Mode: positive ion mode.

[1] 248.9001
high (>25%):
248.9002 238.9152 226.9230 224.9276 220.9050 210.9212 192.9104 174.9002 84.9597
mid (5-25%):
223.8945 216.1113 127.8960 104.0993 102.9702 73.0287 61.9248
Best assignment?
Reads as inorganic or metal-containing ion. Retention time: 0.9 min.

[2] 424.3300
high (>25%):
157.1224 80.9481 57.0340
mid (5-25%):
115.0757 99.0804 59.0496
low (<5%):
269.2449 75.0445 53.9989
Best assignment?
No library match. No formula scored well. Small ions: 115.0757 C6H11O2+, 59.0496 C3H7O+, 57.0340 C3H5O+. Retention time: 3.7 min.

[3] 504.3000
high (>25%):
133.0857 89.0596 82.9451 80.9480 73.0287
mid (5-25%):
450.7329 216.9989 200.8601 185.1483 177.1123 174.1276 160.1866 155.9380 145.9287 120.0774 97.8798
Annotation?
C21H46NO12+; most likely C21H42O12 as [M+NH4]+. No structure assigned. Retention time: 5.1 min.
Fragment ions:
- 73.0287: C3H5O2+
- 89.0596: C4H9O2+
- 174.1276: C12H16N+
- 177.1123: C8H17O4+
- 216.9989: C7H5O8+

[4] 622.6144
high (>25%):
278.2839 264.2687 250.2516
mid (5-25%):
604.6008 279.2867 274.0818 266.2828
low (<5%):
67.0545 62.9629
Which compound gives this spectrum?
A weak lead: Cer 40:1;O2, C40H79NO3, [M+H]+. Retention time: 6.3 min.
Fragment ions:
- 67.0545: C5H7+
- 250.2516: C17H32N+
- 264.2687: C18H34N+
- 266.2828: C18H36N+
- 278.2839: C19H36N+
- 604.6008: C40H78NO2+ (loss of H2O)

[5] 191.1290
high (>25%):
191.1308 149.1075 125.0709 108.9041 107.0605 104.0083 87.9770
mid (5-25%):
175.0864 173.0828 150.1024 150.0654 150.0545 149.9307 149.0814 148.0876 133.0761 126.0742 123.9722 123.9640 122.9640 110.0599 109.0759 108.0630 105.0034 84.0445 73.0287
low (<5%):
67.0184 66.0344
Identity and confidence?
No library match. No formula scored well. Precursor loses C3H6 to 149.0814. Small ions: 150.1024 C8H12N3+, 149.1075 C9H13N2+, 109.0759 C6H9N2+, 107.0605 C6H7N2+, 73.0287 C3H5O2+, 66.0344 C4H4N+. Retention time: 7.4 min.

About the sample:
Source given for the study: environmental samples
MS platform: Q Exactive
Study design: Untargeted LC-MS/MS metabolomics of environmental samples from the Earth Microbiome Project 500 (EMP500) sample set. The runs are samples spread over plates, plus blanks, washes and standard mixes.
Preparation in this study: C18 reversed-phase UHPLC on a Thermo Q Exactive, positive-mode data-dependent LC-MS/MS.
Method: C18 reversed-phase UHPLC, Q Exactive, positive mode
Project: EMP 500 Metabolomics
